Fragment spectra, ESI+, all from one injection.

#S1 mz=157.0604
60.0810 (24);
83.0602 (54) "C4H7N2+ (piece *Cc1c[nH]cn1)";
111.0552 (999) "C5H7N2O+ (loss of CH2O2)";
139.0500 (35);
157.0606 (623) "precursor"
Call: Likely O=C(O)C(O)Cc1c[nH]cn1 (C6H8N2O3, [M+H]+). Class: Azoles. Confidence 0.79. Retention 2.0 min.
Chance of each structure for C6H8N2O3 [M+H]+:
  79% O=C(O)C(O)Cc1c[nH]cn1
  21% something else

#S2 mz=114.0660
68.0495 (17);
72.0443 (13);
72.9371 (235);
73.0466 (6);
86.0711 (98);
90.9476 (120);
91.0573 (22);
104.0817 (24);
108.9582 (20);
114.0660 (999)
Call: Composition C4H8N3O+; not identified further. A better scan would help confirm this. Retention 2.0 min.

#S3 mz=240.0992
54.0247 (11);
86.0964 (156) "C5H12N+ (loss of C3H7O5P)";
124.9999 (42) "C2H6O4P+ (loss of C6H13NO)";
181.0258 (267) "C5H10O5P+ (loss of C3H9N)";
240.0992 (999) "precursor"
Call: Tentatively C[N+](C)(C)CCOP(=O)(O)OCCC=O or a related isomer (C8H19NO5P, [M]+). Class: Organic phosphoric acids and derivatives. Confidence 0.50. Retention 2.0 min.
Chance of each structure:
  30% Glycero-3-phosphocholine, C[N+](C)(C)CCOP(=O)([O-])OCC(O)CO as [M+H-H2O]+
  21% C[N+](C)(C)CCOP(=O)(O)OCCC=O as [M]+
  6% C[N+](C)(C)CCOP(=O)([O-])OCC1CO1 as [M+H]+
  6% 2-oxopropyl 2-(trimethylazaniumyl)ethyl phosphate, CC(=O)COP(=O)([O-])OCC[N+](C)(C)C as [M]+
  37% something else

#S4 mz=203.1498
70.0651 (98) "C4H8N+ (loss of C4H11N3O2)";
71.0240 (23) "C2H3N2O+ (loss of C6H16N2O)";
71.0602 (22) "C3H7N2+ (loss of C5H12N2O2)";
72.0807 (12) "C4H10N+ (loss of C4H9N3O2)";
88.0868 (171) "C3H10N3+ (loss of C5H9NO2)";
115.0865 (20) "C5H11N2O+ (loss of C3H8N2O)";
116.0704 (201) "C5H10NO2+ (loss of C3H9N3)";
133.0971 (22) "C5H13N2O2+ (loss of C3H6N2)";
142.0246 (270);
158.0925 (49) "C6H12N3O2+ (loss of C2H7N)";
158.1286 (130) "C7H16N3O+ (loss of CH3NO)";
172.1076 (13) "C7H14N3O2+ (loss of CH5N)";
185.0303 (30);
203.1500 (999) "precursor"
Call: Composition C8H19N4O2+; not identified further. Class: Carboxylic acids and derivatives. Confidence 1.00. Retention 2.0 min.

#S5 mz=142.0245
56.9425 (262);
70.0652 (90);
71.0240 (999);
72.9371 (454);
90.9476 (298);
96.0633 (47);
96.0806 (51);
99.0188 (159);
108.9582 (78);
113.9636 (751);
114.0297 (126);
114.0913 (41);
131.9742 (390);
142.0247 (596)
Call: Reads as inorganic or metal-containing ion. Confidence 0.80. Retention 2.0 min.

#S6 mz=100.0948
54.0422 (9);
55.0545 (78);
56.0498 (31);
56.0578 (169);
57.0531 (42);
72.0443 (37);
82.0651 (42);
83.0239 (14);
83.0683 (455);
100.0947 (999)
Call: Composition C5H11N2+; not identified further. The selected precursor is its M+1 isotope peak. Retention 2.0 min.

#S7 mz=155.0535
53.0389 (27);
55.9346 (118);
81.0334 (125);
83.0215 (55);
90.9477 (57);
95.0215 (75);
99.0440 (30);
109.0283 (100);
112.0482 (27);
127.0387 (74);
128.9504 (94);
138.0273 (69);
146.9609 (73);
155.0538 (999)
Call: Composition C3H8N4NaO2+; not identified further. Retention 2.0 min.

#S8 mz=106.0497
55.9347 (131);
60.0446 (999) "C2H6NO+ (loss of CH2O2)";
69.0573 (20);
88.0392 (156) "C3H6NO2+ (loss of H2O)";
106.0497 (46) "precursor"
Call: Likely SERINE, NC(CO)C(=O)O (C3H7NO3, [M+H]+). Class: Carboxylic acids and derivatives. Confidence 0.81. Retention 2.0 min.
Chance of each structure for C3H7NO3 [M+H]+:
  81% SERINE, NC(CO)C(=O)O
  19% something else

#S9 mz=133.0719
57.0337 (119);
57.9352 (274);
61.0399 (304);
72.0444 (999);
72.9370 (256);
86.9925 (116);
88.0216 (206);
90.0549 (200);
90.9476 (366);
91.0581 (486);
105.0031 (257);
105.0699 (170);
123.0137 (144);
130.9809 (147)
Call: Ion formula probably C3H9N4O2+. Retention 2.0 min.

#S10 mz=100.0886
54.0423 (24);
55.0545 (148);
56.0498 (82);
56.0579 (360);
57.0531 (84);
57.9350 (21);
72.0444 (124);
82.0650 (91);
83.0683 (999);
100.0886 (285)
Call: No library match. No formula scored well. Small ions: 56.0498 C3H6N+, 55.0545 C4H7+. Retention 2.0 min.

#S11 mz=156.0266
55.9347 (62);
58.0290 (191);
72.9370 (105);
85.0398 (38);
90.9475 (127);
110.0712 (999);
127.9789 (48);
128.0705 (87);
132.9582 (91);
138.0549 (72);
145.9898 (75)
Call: Ion formula probably C4H7NNaO4+. Another ion of the same compound would help confirm this. Much of the strong signal is not assigned to this ion. Retention 2.0 min.

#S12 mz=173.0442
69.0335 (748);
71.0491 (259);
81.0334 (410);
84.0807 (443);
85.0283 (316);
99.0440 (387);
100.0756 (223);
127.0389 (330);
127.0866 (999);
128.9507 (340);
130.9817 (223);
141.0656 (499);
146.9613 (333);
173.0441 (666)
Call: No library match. No formula scored well. Losses from the precursor: CH2O2 to 127.0389, C2H2O3 to 99.0440. Small ions: 127.0389 C6H7O3+, 99.0440 C5H7O2+, 85.0283 C4H5O2+, 81.0334 C5H5O+, 71.0491 C4H7O+, 69.0335 C4H5O+. Retention 2.0 min.

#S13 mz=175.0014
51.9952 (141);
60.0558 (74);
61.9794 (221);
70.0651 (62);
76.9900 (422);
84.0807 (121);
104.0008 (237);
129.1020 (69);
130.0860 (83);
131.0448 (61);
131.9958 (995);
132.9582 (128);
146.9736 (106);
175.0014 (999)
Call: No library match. Ranked ion formulas (unconfirmed): C4H4ClN4O2+ (score 0.33, explains 50%). Losses from the precursor: HNCO to 131.9958. Retention 2.0 min.

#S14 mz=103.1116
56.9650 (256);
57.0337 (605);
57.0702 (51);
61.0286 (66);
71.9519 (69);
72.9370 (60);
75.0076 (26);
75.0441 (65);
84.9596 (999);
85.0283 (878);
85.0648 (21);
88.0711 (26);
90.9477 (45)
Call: Ion C6H15O+, likely [M+H]+ of C6H14O; structure open. Much of the strong signal is not assigned to this ion. Retention 2.0 min.

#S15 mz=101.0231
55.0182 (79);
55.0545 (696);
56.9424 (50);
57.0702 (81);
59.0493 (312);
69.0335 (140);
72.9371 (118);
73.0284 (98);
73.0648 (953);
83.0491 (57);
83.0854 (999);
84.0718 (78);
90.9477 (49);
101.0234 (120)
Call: Ion formula probably C4H5O3+. Much of the strong signal is not assigned to this ion. Retention 2.0 min.

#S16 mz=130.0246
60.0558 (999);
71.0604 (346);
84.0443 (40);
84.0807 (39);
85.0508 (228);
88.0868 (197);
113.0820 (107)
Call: Ion formula probably C3H4N3O3+. A better scan would help confirm this. Much of the strong signal is not assigned to this ion. Retention 2.0 min.

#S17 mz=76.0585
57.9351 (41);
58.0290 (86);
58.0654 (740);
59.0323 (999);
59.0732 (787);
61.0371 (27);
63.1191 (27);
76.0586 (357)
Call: Composition C2H7N2O+; not identified further. The selected precursor is its M+1 isotope peak. Retention 2.1 min.

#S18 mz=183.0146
69.0084 (148) "C2HN2O+ (loss of C3H2N2O3)";
69.9924 (999) "C2NO2+ (loss of C3H3N3O2)";
84.0443 (64);
105.0332 (66);
112.0141 (268) "C3H2N3O2+ (loss of C2HNO2)";
112.9981 (70) "C3HN2O3+ (loss of C2H2N2O)";
130.0501 (99);
140.0089 (528) "C4H2N3O3+ (loss of HNCO)";
158.0196 (240);
183.0148 (428) "precursor"
Call: Ion formula probably C5H3N4O4+. Another ion of the same compound would help confirm this. Confidence 0.83. Retention 2.1 min.

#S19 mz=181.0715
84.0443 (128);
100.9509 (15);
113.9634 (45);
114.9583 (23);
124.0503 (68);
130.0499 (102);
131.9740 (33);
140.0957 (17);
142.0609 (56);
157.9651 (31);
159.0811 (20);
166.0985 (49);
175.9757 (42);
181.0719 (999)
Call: Ion C7H9N4O2+, likely [M+H]+ of C7H8N4O2; structure open. Retention 2.1 min.

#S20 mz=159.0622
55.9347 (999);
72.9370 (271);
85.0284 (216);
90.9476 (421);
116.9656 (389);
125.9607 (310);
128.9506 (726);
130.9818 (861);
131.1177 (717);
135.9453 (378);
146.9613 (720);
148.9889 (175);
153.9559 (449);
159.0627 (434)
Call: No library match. No formula scored well. Small ions: 85.0284 C4H5O2+. Retention 2.1 min.

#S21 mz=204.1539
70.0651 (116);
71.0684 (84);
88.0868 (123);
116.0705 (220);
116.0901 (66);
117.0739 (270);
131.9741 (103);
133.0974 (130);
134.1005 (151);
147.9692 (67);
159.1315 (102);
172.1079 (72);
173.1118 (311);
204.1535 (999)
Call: Composition C8H19N4O2+; not identified further. The selected precursor is its M+1 isotope peak. Retention 2.1 min.

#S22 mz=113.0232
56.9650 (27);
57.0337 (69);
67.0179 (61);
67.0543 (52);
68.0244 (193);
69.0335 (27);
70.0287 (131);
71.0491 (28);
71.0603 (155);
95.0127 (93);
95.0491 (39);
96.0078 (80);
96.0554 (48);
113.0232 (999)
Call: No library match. No formula scored well. Losses from the precursor: H2O to 95.0127, CO2 to 69.0335, CH2O2 to 67.0179. Small ions: 95.0127 C5H3O2+, 69.0335 C4H5O+, 68.0244 C2H2N3+, 67.0179 C4H3O+, 57.0337 C3H5O+. Retention 2.1 min.

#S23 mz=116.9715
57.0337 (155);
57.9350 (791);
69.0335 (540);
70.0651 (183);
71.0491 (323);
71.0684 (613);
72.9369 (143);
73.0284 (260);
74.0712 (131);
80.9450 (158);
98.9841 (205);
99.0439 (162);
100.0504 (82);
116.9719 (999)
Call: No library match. No formula scored well. Retention 2.1 min.

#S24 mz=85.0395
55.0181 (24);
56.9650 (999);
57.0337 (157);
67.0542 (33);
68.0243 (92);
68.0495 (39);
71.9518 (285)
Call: Ion formula probably C3H5N2O+. May be an in-source fragment. Retention 2.1 min.

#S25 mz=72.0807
55.0180 (31);
55.0545 (306) "C4H7+ (loss of NH3)";
55.9346 (29);
56.0497 (25) "C3H6N+ (loss of CH4)";
57.0575 (149);
57.5607 (18);
72.0807 (999) "precursor"
Call: Ion C4H10N+, likely [M+H]+ of C4H9N; structure open. Confidence 0.90. Retention 2.1 min.
Chance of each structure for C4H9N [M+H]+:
  19% Pyrrolidine, C1CCNC1
  4% butan-2-imine, CCC(C)=N
  77% something else

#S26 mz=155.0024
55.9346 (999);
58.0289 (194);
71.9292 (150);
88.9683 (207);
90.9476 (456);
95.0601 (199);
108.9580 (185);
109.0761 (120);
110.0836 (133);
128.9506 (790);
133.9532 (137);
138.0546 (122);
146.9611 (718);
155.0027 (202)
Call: Reads as inorganic or metal-containing ion. Confidence 0.80. Retention 2.2 min.

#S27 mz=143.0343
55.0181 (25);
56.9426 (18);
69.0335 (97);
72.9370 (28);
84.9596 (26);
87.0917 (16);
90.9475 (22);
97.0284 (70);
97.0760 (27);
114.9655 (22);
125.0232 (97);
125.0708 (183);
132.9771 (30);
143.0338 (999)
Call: Ion C6H7O4+, likely [M+H]+ of C6H6O4; structure open. Retention 2.2 min.

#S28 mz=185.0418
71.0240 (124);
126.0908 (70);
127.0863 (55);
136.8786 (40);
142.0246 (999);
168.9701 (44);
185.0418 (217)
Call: Ion formula probably C6H10NaO5+. A better scan would help confirm this. Retention 2.2 min.

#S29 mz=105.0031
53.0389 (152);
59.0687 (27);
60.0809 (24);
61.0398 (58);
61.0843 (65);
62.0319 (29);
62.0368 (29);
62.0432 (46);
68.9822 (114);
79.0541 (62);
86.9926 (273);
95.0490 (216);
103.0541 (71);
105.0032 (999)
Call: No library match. No formula scored well. Losses from the precursor: H2O to 86.9926, 2 H2O to 68.9822. Retention 2.2 min.

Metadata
Sample origin: Homo sapiens
Material: plasma
Method: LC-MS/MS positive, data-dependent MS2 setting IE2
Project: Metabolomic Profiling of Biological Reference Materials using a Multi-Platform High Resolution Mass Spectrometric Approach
